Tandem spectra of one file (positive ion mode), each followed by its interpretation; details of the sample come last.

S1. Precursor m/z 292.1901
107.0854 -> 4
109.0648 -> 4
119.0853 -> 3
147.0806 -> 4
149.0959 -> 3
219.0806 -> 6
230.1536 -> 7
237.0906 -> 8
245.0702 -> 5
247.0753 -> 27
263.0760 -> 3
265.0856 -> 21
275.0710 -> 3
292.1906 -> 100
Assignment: Fragments with one fitting formula: 119.0853 C9H11+, 109.0648 C7H9O+, 107.0854 C8H11+. Eluted at 3.2 min.

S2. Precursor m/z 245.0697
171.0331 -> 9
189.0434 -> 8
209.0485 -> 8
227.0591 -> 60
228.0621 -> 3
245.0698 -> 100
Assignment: Reads as metal adduct ion. (p = 0.92). Eluted at 3.2 min.

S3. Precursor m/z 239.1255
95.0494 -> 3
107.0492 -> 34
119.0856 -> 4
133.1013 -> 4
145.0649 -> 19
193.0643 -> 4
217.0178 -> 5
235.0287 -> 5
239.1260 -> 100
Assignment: Best ion formula, uncertain: C11H20NaO4+. A better scan would help confirm this. (p = 0.71). Eluted at 3.2 min.

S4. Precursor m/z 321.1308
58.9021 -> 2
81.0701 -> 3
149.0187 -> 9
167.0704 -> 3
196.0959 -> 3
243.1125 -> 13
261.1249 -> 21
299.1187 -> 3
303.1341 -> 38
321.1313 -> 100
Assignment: Fragments with one fitting formula: 167.0704 C9H11O3+, 81.0701 C6H9+. Eluted at 3.1 min.

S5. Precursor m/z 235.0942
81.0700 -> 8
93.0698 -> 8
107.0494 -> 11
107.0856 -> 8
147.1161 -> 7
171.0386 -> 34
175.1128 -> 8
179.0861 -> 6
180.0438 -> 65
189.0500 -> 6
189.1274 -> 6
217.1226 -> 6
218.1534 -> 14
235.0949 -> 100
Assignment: The ion is C11H16NaO4+. This ion alone may not settle the call. Eluted at 3.2 min.

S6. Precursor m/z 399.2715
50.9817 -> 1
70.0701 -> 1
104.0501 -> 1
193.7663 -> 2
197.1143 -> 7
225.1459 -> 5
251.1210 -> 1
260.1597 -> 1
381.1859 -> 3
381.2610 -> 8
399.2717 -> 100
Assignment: Mass differences fit H2O to 381.2610. Best ion formula, uncertain: C20H40NaO6+. A better scan would help confirm this. (p = 0.80). Eluted at 3.2 min.

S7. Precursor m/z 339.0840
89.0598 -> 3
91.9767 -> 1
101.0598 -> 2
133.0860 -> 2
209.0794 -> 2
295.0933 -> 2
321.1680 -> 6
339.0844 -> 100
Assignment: Mass differences fit CO2 to 295.0933. Peaks explained: 101.0598 C5H9O2+, 89.0598 C4H9O2+. Best ion formula, uncertain: C17H16NaO6+. Eluted at 3.2 min.

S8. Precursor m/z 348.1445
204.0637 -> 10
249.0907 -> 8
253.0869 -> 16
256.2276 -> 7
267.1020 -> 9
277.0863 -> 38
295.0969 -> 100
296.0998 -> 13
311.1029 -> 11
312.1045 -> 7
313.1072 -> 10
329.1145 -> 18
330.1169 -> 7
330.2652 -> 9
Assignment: Mass differences fit H2O + NH3 to 313.1072. Assigned ions: 313.1072 C18H17O5+, 295.0969 C18H15O4+, 277.0863 C18H13O3+, 253.0869 C16H13O3+. C18H22NO6+; most likely C18H18O6 as [M+NH4]+. No structure assigned. (p = 0.84). Eluted at 3.2 min.
Possible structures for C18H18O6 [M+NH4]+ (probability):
  O=C(O)CCc1ccc(O)c(-c2cc(CCC(=O)O)ccc2O)c1, p=0.12
  other, p=0.88

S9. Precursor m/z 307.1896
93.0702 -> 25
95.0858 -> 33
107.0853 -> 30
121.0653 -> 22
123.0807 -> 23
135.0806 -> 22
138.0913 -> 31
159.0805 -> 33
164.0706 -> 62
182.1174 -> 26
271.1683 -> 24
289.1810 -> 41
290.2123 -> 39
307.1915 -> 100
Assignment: Mass differences fit 2 H2O to 271.1683. Fragments with one fitting formula: 107.0853 C8H11+, 95.0858 C7H11+, 93.0702 C7H9+. Eluted at 3.1 min.

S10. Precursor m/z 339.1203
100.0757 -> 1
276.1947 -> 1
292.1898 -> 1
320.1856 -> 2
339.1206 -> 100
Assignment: Best ion formula, uncertain: C18H20NaO5+. A better scan would help confirm this. Eluted at 3.2 min.

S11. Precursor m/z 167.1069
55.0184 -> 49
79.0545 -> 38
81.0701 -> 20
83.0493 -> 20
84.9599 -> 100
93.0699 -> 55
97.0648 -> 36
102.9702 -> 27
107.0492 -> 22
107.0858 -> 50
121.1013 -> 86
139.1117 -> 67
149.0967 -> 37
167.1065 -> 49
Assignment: Mass differences fit H2O to 149.0967, CO to 139.1117, CH2O2 to 121.1013, C2H4O2 to 107.0858. Fragment formulas: 139.1117 C9H15O+, 121.1013 C9H13+, 107.0858 C8H11+, 93.0699 C7H9+. The ion is C10H15O2+. (p = 1.00). Eluted at 3.0 min.

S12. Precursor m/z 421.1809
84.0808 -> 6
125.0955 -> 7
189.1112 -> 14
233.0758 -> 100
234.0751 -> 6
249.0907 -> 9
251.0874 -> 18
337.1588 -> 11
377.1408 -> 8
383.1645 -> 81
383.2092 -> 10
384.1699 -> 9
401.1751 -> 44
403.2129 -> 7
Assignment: Mass differences fit HF to 401.1751. Fragments with one fitting formula: 84.0808 C5H10N+. Eluted at 3.2 min.

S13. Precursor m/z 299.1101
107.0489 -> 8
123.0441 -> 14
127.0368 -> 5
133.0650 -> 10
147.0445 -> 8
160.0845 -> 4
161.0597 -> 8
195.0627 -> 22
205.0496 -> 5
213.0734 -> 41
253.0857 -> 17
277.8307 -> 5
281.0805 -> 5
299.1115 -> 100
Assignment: Best ion formula, uncertain: C12H20NaO7+. (p = 0.78). Eluted at 3.1 min.

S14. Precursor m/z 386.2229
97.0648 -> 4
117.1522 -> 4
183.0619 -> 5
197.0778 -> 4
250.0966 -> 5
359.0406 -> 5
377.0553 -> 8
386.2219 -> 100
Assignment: Best ion formula, uncertain: C25H28N3O+. A better scan would help confirm this. Eluted at 3.2 min.

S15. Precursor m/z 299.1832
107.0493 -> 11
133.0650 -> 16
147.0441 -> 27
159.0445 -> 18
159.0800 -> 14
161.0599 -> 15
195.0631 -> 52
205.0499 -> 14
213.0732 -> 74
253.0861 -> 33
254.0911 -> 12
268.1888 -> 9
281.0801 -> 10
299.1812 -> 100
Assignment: Unknown. Eluted at 3.1 min.

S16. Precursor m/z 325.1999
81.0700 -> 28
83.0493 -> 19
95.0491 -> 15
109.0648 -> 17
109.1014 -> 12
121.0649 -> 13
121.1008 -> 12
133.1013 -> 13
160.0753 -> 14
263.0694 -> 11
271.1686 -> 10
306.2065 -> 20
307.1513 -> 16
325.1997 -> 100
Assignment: Mass differences fit 3 H2O to 271.1686. Best ion formula, uncertain: C18H29O5+. A better scan would help confirm this. (p = 0.57). Eluted at 3.3 min.

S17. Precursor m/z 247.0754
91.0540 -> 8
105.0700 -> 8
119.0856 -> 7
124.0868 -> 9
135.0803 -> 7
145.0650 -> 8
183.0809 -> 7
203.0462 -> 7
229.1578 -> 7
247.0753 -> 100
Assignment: Best ion formula, uncertain: C17H11O2+. This ion alone may not settle the call. Eluted at 3.2 min.

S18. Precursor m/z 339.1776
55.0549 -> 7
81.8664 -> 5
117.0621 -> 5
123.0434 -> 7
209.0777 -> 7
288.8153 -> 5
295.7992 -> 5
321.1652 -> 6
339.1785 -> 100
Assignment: Best ion formula, uncertain: C16H28NaO6+. A better scan would help confirm this. Eluted at 3.1 min.

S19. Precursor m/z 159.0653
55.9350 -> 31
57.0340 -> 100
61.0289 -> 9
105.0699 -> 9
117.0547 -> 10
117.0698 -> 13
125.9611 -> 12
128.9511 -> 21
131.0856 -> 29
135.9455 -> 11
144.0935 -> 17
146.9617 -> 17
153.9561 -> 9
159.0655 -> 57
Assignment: Mass differences fit C2H2O to 117.0547. Main product ions: 117.0547 C5H9O3+, 57.0340 C3H5O+. The ion is C7H11O4+. May be an in-source fragment. Eluted at 2.9 min.

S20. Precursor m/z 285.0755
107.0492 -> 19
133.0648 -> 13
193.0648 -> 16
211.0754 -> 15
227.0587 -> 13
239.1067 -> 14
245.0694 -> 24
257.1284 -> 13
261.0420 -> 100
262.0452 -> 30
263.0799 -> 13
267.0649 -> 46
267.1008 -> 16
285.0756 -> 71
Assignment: Mass differences fit H2O to 267.0649, C2H2O3 to 211.0754. The ion is C16H13O5+. A better scan would help confirm this. Eluted at 3.2 min.

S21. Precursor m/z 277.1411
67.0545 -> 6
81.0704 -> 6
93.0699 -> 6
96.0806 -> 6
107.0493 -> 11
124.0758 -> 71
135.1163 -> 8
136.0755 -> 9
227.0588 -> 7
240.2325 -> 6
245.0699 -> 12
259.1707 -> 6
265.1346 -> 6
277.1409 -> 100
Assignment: Best ion formula, uncertain: C14H22NaO4+. This ion alone may not settle the call. Eluted at 3.2 min.

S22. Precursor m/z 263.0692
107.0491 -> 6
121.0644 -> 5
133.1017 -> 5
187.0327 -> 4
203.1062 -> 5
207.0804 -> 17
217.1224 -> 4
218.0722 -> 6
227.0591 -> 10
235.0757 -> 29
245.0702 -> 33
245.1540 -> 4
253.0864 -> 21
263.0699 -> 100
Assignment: Fragments with one fitting formula: 107.0491 C7H7O+. Eluted at 3.2 min.

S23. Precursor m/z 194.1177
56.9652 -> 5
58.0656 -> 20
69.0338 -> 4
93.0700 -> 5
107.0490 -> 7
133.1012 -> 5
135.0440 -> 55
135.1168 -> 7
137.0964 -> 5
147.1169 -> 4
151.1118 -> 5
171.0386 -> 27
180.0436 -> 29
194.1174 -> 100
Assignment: Mass differences fit C3H9N to 135.0440. C11H16NO2+; most likely C11H16NO2 as [M]+. No structure assigned. (p = 0.76). Eluted at 3.2 min.
Possible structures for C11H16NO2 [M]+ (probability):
  (4-carboxyphenyl)methyl-trimethylazanium, C[N+](C)(C)Cc1ccc(C(=O)O)cc1, p=0.45
  other, p=0.55

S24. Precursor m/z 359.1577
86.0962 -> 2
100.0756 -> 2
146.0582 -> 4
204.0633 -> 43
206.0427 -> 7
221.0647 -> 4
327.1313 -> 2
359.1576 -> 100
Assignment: Assigned ions: 206.0427 C8H9NNaO4+, 204.0633 C9H11NNaO3+, 146.0582 C7H9NNaO+, 86.0962 C5H12N+. Best ion formula, uncertain: C17H24N2NaO5+. (p = 0.62). Eluted at 3.2 min.

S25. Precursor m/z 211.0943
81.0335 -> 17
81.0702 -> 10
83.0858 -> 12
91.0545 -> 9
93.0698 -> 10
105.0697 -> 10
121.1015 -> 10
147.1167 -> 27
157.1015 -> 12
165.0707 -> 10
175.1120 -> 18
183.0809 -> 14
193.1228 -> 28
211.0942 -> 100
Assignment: C9H16NaO4+; most likely C9H16O4 as [M+Na]+. No structure assigned. Eluted at 3.1 min.

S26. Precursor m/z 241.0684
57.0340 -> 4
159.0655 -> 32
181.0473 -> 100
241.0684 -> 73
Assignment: Mass differences fit C2H4O2 to 181.0473. Likely triacetin, CC(=O)OCC(COC(C)=O)OC(C)=O (C9H14O6, [M+Na]+). (p = 0.90). Eluted at 2.9 min.
Possible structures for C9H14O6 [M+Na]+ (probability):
  triacetin, CC(=O)OCC(COC(C)=O)OC(C)=O, p=0.90
  other, p=0.10

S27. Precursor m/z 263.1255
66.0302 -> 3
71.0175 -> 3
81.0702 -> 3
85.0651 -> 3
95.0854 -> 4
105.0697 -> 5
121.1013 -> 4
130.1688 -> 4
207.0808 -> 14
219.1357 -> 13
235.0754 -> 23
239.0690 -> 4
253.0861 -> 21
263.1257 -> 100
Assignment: Mass differences fit CO2 to 219.1357. Best ion formula, uncertain: C13H20NaO4+. A better scan would help confirm this. Eluted at 3.2 min.

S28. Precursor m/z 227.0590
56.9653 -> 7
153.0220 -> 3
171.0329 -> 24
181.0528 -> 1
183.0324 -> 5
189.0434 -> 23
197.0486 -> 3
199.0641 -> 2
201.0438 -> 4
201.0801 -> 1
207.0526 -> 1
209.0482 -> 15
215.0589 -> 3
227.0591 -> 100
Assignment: Reads as metal adduct ion. (p = 0.97). Eluted at 3.2 min.

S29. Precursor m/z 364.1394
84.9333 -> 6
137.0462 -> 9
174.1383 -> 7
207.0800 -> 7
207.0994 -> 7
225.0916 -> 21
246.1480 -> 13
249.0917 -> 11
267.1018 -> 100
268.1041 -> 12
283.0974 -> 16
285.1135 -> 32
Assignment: C18H22NO7+; most likely C18H18O7 as [M+NH4]+. No structure assigned. A better scan would help confirm this. (p = 0.88). Eluted at 3.0 min.
Possible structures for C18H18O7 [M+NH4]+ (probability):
  Inumakilactone B, C=CC1OC(=O)C=C2C3(C)C4OC4C(O)C4(C)C(=O)OC(C43)C3OC213, p=0.10
  Icacenone, O=C1CC2C(CC3OC(=O)C4C3C23COC4(O)C(O)C3)c2occc21, p=0.03
  O=C(O)CCCC1=C(CCCC(=O)O)C(=O)c2c(O)cccc2C1=O, p=0.03
  other, p=0.84

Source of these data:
Instrument: Q Exactive
Run type: pooled QC
Method: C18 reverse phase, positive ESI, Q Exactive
Title: SD Zoo - Rhino fecal samples 2019
